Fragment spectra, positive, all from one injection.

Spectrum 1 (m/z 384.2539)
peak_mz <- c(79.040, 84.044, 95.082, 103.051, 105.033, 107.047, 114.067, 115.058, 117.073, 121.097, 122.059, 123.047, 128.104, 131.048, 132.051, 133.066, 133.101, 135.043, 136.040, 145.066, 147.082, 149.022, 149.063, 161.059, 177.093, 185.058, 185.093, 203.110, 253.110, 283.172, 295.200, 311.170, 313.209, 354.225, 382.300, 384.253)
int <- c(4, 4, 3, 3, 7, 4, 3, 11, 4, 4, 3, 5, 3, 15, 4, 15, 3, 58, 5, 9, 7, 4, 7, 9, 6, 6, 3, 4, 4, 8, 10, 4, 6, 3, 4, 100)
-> Ion formula probably C24H34NO3+. Likely class: Benzodioxoles. Confidence 0.88. Elutes at 5.9 min.
Fragment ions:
- m/z 84.044 C4H6NO+
- m/z 105.033 C7H5O+
- m/z 122.059 C7H8NO+
- m/z 131.048 C9H7O+
- m/z 133.101 C10H13+
- m/z 135.043 C8H7O2+
- m/z 149.022 C8H5O3+
- m/z 161.059 C10H9O2+
- m/z 384.253 C24H34NO3+ precursor

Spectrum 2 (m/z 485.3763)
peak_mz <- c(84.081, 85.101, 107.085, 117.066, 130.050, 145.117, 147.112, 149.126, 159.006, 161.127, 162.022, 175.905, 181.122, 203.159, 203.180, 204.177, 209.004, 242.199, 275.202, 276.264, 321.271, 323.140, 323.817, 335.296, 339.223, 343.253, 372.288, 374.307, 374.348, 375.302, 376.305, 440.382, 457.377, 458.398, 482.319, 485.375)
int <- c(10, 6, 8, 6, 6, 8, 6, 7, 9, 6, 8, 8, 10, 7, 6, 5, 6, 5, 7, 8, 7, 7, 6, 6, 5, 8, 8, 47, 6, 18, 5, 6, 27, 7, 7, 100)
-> Small ions: 147.112 C6H15N2O2+, 107.085 C8H11+, 85.101 C6H13+, 84.081 C5H10N+. Possible markers: 84.081 (lysine or pipecolate immonium). Formula: undetermined. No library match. Elutes at 6.1 min.

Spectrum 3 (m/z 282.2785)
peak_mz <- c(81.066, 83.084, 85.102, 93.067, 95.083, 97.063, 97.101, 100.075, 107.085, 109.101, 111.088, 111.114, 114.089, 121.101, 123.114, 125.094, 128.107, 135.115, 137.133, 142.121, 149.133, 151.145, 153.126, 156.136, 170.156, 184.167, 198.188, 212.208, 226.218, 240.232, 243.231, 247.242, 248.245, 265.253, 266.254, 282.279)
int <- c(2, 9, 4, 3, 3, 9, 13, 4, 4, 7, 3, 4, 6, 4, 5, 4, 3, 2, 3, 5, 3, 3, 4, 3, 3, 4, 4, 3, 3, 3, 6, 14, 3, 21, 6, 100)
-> The ion is C18H36NO+. Elutes at 6.4 min.

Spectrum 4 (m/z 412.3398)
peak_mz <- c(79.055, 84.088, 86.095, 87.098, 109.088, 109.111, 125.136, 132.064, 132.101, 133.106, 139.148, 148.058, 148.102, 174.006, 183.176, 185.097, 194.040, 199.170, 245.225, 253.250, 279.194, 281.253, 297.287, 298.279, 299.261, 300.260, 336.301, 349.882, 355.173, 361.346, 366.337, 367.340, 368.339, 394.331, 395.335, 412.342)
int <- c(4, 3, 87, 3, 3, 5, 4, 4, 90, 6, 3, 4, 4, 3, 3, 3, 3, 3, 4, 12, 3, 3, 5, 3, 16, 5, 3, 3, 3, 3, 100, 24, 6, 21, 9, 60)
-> Ion formula probably C24H46NO4+. Likely class: Carboxylic acids and derivatives. A better scan would help confirm this. Confidence 0.90. Elutes at 5.8 min.
Fragment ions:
- m/z 86.095 C5H12N+
- m/z 132.064 C5H10NO3+
- m/z 132.101 C6H14NO2+
- m/z 299.261 C21H33N+•
- m/z 366.337 C23H44NO2+ loss of CH2O2
- m/z 394.331 C24H44NO3+ loss of H2O
- m/z 412.342 C24H46NO4+ precursor

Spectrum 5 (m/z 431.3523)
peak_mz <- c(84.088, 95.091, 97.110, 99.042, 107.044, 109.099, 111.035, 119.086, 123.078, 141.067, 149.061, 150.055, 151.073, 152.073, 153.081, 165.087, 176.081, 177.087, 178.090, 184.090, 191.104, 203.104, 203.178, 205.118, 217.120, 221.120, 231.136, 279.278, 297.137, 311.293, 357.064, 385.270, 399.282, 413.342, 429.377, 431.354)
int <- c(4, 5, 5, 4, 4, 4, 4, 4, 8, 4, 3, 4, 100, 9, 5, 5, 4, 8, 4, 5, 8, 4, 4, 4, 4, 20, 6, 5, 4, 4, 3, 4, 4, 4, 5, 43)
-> The ion is C28H47O3+. A better scan would help confirm this. Some main peaks are unassigned, so the spectrum may be mixed. Elutes at 5.8 min.

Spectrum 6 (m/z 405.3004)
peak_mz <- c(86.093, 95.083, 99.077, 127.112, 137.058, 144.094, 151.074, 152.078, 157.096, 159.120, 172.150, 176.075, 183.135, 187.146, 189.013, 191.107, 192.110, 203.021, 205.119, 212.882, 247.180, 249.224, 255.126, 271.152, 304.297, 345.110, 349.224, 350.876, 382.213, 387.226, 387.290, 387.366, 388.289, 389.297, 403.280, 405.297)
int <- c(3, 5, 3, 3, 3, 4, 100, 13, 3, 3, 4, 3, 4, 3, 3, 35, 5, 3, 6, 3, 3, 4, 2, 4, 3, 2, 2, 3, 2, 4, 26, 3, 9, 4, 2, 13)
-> The ion is C25H41O4+. A better scan would help confirm this. Confidence 0.95. Elutes at 6.0 min.
Possible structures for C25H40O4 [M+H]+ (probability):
- 11'-Carboxy-gamma-chromanol, Cc1c(O)cc2c(c1C)OC(C)(CCCC(C)CCCC(C)CCC(=O)O)CC2: 0.13
- methyl 2,4-dimethoxy-6-pentadec-8-enylbenzoate, CCCCCCC=CCCCCCCCc1cc(OC)cc(OC)c1C(=O)OC: 0.05
- other: 0.82
Fragment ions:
- m/z 151.074 C9H11O2+
- m/z 191.107 C12H15O2+
- m/z 387.290 C25H39O3+ loss of H2O
- m/z 405.297 C25H41O4+ precursor

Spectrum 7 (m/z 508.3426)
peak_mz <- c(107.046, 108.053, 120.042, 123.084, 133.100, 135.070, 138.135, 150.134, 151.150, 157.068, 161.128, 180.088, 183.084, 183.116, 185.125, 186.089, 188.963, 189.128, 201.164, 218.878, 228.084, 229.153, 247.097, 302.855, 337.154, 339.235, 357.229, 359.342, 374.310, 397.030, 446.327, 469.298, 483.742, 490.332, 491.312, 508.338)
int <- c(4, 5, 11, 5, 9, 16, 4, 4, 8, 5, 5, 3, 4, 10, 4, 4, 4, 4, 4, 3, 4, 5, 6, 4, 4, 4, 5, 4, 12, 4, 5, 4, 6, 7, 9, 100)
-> Neutral losses: H2O to 490.332. Small ions: 161.128 C7H17N2O2+, 133.100 C10H13+. Formula: undetermined. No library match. Elutes at 5.8 min.

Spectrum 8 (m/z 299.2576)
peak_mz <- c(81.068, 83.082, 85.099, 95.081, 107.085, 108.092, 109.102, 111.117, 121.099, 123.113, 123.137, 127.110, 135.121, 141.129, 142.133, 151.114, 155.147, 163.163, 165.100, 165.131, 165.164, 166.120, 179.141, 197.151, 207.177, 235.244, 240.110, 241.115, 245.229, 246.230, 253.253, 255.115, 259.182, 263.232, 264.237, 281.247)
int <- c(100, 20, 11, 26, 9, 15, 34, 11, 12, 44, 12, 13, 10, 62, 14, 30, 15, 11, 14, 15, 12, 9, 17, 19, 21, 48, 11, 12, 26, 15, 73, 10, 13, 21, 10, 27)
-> Neutral losses: H2O to 281.247. Small ions: 111.117 C8H15+. Formula: undetermined. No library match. Elutes at 5.7 min.

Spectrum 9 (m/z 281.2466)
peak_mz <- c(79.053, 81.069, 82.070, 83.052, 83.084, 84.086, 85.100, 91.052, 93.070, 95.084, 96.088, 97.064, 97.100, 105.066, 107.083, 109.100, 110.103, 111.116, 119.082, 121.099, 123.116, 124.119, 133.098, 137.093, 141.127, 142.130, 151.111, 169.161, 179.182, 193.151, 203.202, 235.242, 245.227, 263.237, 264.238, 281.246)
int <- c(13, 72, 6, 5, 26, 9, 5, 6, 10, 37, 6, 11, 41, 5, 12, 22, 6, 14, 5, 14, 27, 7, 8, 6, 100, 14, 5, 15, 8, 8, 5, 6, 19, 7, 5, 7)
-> The ion is C18H33O2+. A better scan would help confirm this. Confidence 0.98. Elutes at 5.7 min.
Fragment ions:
- m/z 81.069 C6H9+
- m/z 83.084 C6H11+
- m/z 85.100 C6H13+
- m/z 93.070 C7H9+
- m/z 97.064 C6H9O+
- m/z 111.116 C8H15+
- m/z 123.116 C9H15+
- m/z 141.127 C9H17O+
- m/z 151.111 C10H15O+
- m/z 263.237 C18H31O+ loss of H2O
- m/z 281.246 C18H33O2+ precursor

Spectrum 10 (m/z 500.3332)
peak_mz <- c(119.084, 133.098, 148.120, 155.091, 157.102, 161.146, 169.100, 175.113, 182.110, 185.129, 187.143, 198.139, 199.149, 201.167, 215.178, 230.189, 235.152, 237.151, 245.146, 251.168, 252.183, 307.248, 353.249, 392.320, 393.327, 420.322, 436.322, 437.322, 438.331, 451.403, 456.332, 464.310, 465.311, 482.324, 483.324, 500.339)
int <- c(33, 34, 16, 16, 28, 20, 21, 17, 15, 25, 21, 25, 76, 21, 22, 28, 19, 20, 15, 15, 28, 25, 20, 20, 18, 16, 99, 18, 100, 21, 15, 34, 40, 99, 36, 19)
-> Ion formula probably C28H47NNaO5+. Confidence 0.53. Elutes at 5.8 min.
Fragment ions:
- m/z 119.084 C9H11+
- m/z 169.100 C13H13+
- m/z 198.139 C15H18+•
- m/z 215.178 C16H23+
- m/z 230.189 C16H24N+
- m/z 235.152 C11H23O5+
- m/z 237.151 C17H19N+•
- m/z 307.248 C16H35O5+
- m/z 420.322 C27H43NNaO+ loss of CH4O4
- m/z 438.331 C27H45NNaO2+ loss of CH2O3
- m/z 482.324 C28H45NNaO4+ loss of H2O

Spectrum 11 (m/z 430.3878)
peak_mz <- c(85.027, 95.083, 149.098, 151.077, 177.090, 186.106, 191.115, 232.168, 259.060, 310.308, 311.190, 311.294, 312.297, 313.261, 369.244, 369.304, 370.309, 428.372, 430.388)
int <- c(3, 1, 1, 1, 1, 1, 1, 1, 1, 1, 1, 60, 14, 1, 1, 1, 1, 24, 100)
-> Ion formula probably C25H52NO4+. Confidence 0.69. Elutes at 6.0 min.
Possible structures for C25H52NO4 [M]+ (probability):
- bis(2-hydroxyethyl)-methyl-(2-octadecanoyloxyethyl)azanium, CCCCCCCCCCCCCCCCCC(=O)OCC[N+](C)(CCO)CCO: 0.21
- other: 0.79
Fragment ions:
- m/z 85.027 C4H5O2+
- m/z 311.294 C20H39O2+
- m/z 430.388 C25H52NO4+ precursor

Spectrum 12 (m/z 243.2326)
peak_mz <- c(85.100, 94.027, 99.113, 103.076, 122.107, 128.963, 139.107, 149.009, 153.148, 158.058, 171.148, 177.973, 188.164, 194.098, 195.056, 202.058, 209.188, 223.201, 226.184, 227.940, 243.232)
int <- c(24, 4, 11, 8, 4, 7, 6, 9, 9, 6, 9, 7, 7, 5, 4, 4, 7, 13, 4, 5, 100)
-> The ion is C15H31O2+. A better scan would help confirm this. Elutes at 6.3 min.

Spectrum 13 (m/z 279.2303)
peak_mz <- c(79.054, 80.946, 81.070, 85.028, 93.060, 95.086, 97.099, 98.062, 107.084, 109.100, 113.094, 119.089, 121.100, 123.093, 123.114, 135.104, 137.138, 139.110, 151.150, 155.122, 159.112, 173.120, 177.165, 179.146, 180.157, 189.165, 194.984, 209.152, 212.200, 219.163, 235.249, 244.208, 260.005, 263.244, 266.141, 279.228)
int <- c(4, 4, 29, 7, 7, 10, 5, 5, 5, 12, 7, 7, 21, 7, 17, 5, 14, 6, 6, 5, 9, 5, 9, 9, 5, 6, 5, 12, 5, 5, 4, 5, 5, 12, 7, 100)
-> Small ions: 121.100 C9H13+, 109.100 C8H13+, 107.084 C8H11+, 95.086 C7H11+, 85.028 C4H5O2+, 81.070 C6H9+, 79.054 C6H7+. Formula: undetermined. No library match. Elutes at 6.0 min.

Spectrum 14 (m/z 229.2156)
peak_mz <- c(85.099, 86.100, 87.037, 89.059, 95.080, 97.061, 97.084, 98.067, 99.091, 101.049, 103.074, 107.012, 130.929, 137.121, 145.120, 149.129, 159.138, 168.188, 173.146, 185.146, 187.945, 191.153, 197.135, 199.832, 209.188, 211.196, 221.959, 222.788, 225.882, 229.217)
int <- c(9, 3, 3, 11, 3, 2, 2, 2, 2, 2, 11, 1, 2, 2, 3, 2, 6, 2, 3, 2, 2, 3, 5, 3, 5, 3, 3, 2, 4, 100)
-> Small ions: 159.138 C9H19O2+. Formula: undetermined. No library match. Elutes at 6.1 min.

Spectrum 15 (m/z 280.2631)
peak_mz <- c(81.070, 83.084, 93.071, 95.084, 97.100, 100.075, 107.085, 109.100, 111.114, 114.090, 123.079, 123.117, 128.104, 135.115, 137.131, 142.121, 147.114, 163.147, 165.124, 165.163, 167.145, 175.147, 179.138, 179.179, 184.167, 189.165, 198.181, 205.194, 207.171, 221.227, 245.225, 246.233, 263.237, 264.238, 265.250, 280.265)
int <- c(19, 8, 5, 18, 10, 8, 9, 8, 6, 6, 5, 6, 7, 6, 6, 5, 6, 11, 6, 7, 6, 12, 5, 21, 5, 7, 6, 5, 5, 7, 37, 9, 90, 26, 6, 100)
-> Neutral losses: NH3 to 263.237, H2O + NH3 to 245.225. Tentative formulas, best first: C18H34NO+ (score 0.89, explains 53%). The first would be C18H33NO as [M+H]+. Assuming C18H34NO+: assigned ions: 263.237 C18H31O+, 245.225 C18H29+, 205.194 C15H25+, 179.179 C13H23+, 165.163 C12H21+, 163.147 C12H19+, 142.121 C8H16NO+, 123.117 C9H15+, 123.079 C8H11O+, 114.090 C6H12NO+, 109.100 C8H13+, 107.085 C8H11+, 100.075 C5H10NO+, 95.084 C7H11+, 83.084 C6H11+, 81.070 C6H9+. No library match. Elutes at 5.8 min.

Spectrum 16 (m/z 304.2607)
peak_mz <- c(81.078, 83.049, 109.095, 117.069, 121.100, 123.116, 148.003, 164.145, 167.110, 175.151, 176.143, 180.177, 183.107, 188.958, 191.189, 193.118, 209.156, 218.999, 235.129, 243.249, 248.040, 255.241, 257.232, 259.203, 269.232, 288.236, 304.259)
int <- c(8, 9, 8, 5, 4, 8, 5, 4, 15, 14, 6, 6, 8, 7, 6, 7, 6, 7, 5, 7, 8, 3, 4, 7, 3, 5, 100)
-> The ion is C18H35NNaO+. Another ion of the same compound would help confirm this. Elutes at 6.4 min.

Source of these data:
Species: Homo sapiens
Mass spectrometer: maXis
Extract: methanol-water (1:1)
Material: feces
Method: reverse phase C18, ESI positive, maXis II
Clinical group: healthy
Dataset: twin study
